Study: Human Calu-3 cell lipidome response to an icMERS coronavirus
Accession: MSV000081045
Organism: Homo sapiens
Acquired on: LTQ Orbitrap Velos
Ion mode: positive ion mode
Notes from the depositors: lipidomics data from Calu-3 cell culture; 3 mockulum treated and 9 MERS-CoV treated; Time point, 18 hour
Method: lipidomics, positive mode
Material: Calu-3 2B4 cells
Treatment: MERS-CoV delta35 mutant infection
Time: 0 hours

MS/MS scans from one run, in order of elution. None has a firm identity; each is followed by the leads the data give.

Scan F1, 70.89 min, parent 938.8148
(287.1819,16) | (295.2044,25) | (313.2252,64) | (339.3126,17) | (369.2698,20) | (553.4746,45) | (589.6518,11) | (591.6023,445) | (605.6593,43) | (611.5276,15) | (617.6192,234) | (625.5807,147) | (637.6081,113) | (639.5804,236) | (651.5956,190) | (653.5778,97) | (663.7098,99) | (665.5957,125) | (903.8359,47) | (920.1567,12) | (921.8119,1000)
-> Ion formula probably C60H108NO6+.
Annotated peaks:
605.6593 C42H85O+
625.5807 C42H75NO2+•
651.5956 C44H77NO2+•
921.8119 C60H107NO5+•

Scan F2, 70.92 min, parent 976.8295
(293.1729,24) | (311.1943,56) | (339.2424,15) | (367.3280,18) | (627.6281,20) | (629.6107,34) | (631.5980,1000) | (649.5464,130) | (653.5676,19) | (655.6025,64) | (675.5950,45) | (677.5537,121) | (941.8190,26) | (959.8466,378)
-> Ion formula probably C63H110NO6+. This scan alone may not settle the call.

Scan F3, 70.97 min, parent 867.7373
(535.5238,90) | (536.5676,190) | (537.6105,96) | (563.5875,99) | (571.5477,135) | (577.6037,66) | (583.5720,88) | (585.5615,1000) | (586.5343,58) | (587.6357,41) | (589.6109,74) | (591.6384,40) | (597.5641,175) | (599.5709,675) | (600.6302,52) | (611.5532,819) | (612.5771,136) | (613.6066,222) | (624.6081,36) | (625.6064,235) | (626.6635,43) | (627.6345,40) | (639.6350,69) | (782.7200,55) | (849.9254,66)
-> The ion is C54H100NaO6+. This scan alone may not settle the call.

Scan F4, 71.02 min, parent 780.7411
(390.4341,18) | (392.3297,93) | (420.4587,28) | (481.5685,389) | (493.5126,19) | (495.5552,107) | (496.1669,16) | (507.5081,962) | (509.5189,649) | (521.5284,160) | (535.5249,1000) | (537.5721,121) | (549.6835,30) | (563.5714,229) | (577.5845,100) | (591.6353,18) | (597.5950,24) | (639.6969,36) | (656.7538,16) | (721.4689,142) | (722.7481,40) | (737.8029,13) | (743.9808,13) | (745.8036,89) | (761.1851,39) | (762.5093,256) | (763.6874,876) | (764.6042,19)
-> Ion formula probably C49H98NO5+.

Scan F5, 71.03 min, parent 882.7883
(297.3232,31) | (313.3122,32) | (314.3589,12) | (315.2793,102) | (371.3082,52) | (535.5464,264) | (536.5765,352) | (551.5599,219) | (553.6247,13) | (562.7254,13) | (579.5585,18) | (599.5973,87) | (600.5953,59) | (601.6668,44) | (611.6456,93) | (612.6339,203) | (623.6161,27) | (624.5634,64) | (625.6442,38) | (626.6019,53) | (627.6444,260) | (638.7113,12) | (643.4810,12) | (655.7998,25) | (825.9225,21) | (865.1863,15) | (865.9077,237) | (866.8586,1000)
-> Ion formula probably C57H104NO5+. This scan alone may not settle the call.

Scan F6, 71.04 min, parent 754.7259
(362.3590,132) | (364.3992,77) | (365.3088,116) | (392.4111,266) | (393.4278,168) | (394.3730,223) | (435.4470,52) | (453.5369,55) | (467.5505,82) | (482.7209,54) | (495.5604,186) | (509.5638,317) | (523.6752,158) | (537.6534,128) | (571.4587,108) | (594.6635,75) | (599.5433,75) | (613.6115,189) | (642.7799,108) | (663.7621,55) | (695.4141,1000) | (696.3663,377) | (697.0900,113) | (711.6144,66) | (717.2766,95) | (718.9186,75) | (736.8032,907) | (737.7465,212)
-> Ion formula probably C47H96NO5+.

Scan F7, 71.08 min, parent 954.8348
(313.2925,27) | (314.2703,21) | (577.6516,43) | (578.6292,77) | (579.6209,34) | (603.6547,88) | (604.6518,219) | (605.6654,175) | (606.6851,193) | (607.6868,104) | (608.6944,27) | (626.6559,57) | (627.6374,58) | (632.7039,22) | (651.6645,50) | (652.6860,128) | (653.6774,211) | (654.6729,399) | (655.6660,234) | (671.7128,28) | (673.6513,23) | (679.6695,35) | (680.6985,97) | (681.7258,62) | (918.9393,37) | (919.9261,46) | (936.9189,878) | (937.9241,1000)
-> Ion formula probably C61H110NO6+. What was isolated is the M+2 isotope of that ion.

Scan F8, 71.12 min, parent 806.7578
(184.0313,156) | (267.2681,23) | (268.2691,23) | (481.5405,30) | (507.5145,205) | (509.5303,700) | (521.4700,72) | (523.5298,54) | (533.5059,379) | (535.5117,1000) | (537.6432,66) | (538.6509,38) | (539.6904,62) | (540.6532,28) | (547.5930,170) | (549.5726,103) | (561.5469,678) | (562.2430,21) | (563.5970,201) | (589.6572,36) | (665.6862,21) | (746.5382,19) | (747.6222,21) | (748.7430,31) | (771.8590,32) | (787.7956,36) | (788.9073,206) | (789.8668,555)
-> Ion formula probably C51H100NO5+.
